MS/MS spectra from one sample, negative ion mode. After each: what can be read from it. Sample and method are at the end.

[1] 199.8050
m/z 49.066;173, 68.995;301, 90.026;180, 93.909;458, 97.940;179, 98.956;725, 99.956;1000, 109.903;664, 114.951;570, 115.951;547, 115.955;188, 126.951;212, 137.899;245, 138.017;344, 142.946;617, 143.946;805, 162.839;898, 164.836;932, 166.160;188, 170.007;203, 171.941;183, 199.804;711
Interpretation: Reads as inorganic or metal-containing ion. Elutes at 199 s. Energy setting: 20.

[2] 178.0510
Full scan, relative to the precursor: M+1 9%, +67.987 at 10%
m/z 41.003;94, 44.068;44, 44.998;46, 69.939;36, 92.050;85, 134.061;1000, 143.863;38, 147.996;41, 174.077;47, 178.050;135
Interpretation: [M-H]- of C9H9NO3; best candidate, uncertain: 4-Acetamidobenzoic acid, CC(=O)Nc1ccc(C(=O)O)cc1. Elutes at 601 s. Energy setting: 20.
Assigned peaks: 41.003: C2HO- | 44.998: CHO2- | 92.050: C6H6N- (C3H2O3 lost) | 134.061: C8H8NO- (CO2 lost) | 178.050: C9H8NO3- (precursor)
Chance of each structure for C9H9NO3 [M-H]-: 0.64 4-Acetamidobenzoic acid, CC(=O)Nc1ccc(C(=O)O)cc1 | 0.06 N-Acetylanthranilic acid, CC(=O)Nc1ccccc1C(=O)O | 0.30 other

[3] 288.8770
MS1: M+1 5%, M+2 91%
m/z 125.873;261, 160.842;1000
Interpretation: Reads as inorganic or metal-containing ion. Elutes at 121 s. Energy setting: 20.

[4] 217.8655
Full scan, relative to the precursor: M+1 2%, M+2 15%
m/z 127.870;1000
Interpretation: Reads as inorganic or metal-containing ion. Elutes at 180 s. Energy setting: 20.

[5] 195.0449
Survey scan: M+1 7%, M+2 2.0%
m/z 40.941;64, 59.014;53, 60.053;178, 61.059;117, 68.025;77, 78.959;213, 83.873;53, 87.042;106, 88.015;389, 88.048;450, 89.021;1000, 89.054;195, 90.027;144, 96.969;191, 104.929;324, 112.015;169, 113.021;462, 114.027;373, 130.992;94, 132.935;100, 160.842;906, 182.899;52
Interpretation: Unassigned. Elutes at 182 s. Energy setting: 35.

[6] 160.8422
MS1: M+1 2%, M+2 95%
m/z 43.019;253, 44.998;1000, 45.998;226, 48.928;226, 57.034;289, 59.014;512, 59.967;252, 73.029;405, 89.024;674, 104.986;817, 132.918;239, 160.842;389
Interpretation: No confident match or formula. Elutes at 452 s. Energy setting: 35.

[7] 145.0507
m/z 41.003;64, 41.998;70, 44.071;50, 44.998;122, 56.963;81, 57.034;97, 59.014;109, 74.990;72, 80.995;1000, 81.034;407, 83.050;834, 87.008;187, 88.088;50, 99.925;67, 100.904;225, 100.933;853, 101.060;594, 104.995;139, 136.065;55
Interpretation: Ion formula C6H9O4-; adduct and structure open. The spectrum may be mixed. Elutes at 580 s. Energy setting: 35.
Assigned peaks: 41.003: C2HO- | 44.998: CHO2- | 57.034: C3H5O- (C3H4O3 lost) | 59.014: C2H3O2- (C4H6O2 lost) | 81.034: C5H5O- (CH2O2 + H2O lost) | 83.050: C5H7O- (CH2O3 lost) | 87.008: C3H3O3- (C3H6O lost) | 101.060: C5H9O2- (CO2 lost)

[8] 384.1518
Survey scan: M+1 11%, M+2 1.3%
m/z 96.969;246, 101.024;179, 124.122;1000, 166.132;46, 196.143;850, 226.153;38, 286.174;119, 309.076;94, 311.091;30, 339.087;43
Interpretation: Losses from the precursor: H3PO4 to 286.174. Elutes at 103 s. Energy setting: 20.

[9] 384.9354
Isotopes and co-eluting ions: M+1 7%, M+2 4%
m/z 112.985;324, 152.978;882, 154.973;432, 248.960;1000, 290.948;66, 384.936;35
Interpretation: Reads as inorganic or metal-containing ion. Elutes at 113 s. Energy setting: 20.

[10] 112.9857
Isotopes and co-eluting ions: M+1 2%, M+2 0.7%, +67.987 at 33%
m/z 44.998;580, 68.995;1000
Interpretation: [M-H]- of C2HF3O2, probably Trifluoroacetic acid, O=C(O)C(F)(F)F. Elutes at 514 s. Energy setting: 20.
Assigned peaks: 68.995: CF3- (CO2 lost)
Chance of each structure for C2HF3O2 [M-H]-: 0.81 Trifluoroacetic acid, O=C(O)C(F)(F)F | 0.19 other

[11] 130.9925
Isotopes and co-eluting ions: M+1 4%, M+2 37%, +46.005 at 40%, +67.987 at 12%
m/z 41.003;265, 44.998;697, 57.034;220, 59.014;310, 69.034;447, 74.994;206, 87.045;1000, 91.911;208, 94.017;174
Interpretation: Unassigned. Elutes at 677 s. Energy setting: 35.

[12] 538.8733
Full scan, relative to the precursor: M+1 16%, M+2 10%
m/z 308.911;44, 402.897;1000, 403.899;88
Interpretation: Reads as inorganic or metal-containing ion. Elutes at 115 s. Energy setting: 20.

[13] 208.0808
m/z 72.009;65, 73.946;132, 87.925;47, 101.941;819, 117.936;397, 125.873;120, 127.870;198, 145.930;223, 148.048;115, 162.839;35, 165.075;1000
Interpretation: Losses from the precursor: HNCO to 165.075. The spectrum may be mixed. Elutes at 628 s. Energy setting: 20.

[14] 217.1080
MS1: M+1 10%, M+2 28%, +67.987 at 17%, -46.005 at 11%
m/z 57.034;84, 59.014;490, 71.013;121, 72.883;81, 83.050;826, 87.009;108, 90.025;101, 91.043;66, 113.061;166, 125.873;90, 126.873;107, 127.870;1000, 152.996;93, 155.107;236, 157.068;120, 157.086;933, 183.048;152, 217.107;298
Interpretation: Ion formula C10H17O5-; adduct and structure open. Elutes at 635 s. Energy setting: 20.
Assigned peaks: 57.034: C3H5O- | 59.014: C2H3O2- | 71.013: C3H3O2- | 83.050: C5H7O- | 87.009: C3H3O3- | 113.061: C6H9O2- | 155.107: C9H15O2- (CH2O3 lost) | 157.086: C8H13O3- (C2H4O2 lost) | 217.107: C10H17O5- (precursor)

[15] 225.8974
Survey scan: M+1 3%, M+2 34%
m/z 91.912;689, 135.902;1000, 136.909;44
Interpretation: Reads as inorganic or metal-containing ion. Elutes at 194 s. Energy setting: 20.

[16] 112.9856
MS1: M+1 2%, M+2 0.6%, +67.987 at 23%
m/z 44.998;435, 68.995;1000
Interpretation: [M-H]- of C2HF3O2, probably Trifluoroacetic acid, O=C(O)C(F)(F)F. Likely class: Carboxylic acids and derivatives. Elutes at 549 s. Energy setting: 20.
Assigned peaks: 68.995: CF3- (CO2 lost)
Chance of each structure for C2HF3O2 [M-H]-: 0.81 Trifluoroacetic acid, O=C(O)C(F)(F)F | 0.19 other

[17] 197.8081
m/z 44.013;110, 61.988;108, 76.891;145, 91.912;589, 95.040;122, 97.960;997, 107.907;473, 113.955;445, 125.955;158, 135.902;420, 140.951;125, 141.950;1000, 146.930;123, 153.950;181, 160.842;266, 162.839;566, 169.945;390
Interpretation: Reads as inorganic or metal-containing ion. The spectrum may be mixed. Elutes at 340 s. Energy setting: 20.

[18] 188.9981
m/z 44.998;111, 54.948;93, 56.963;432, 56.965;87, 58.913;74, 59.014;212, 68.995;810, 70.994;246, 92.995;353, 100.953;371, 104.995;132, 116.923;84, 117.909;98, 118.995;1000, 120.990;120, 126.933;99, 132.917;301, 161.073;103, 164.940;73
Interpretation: Tentative composition C5H2F5O2-. The spectrum may be mixed. Elutes at 621 s. Energy setting: 35.
Assigned peaks: 44.998: CHO2- | 68.995: CF3- | 70.994: C3FO- | 92.995: C3F3- (C2H2F2O2 lost) | 104.995: C4F3- (CH2F2O2 lost) | 118.995: C4HF2O2- (CHF3 lost) | 120.990: C4F3O- (CH2F2O lost)

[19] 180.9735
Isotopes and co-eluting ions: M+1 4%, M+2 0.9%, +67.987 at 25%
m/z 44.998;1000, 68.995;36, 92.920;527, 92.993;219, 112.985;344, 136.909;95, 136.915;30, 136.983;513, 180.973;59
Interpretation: Reads as inorganic or metal-containing ion. Elutes at 438 s. Energy setting: 20.

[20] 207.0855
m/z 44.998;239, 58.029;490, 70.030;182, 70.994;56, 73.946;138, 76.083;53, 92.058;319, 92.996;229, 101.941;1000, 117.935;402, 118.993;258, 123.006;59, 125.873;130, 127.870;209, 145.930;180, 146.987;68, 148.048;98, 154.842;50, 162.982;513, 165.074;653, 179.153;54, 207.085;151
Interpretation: Losses from the precursor: C2H2O to 165.074. The spectrum may be mixed. Elutes at 650 s. Energy setting: 20.

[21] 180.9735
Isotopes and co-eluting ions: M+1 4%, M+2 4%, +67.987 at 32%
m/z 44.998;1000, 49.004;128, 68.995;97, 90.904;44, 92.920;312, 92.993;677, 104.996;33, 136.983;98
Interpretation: Reads as inorganic or metal-containing ion. This scan alone may not settle the call. Elutes at 644 s. Energy setting: 35.

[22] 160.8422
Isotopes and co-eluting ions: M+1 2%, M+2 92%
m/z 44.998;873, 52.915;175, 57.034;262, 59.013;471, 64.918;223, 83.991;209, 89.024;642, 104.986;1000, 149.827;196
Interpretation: Unknown. Elutes at 304 s. Energy setting: 35.

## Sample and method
Organism or sample type: Homo sapiens
Mass spectrometer: Thermo Orbitrap Fusion Lumos Tribrid
Study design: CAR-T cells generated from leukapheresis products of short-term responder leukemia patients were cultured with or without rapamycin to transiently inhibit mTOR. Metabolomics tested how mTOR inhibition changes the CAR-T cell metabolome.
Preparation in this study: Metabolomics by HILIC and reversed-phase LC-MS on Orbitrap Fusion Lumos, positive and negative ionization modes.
Method: reversed-phase negative mode
Treatment: rapamycin (mTOR inhibitor)
Health: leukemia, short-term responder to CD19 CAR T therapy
Material: CAR-T cells
Data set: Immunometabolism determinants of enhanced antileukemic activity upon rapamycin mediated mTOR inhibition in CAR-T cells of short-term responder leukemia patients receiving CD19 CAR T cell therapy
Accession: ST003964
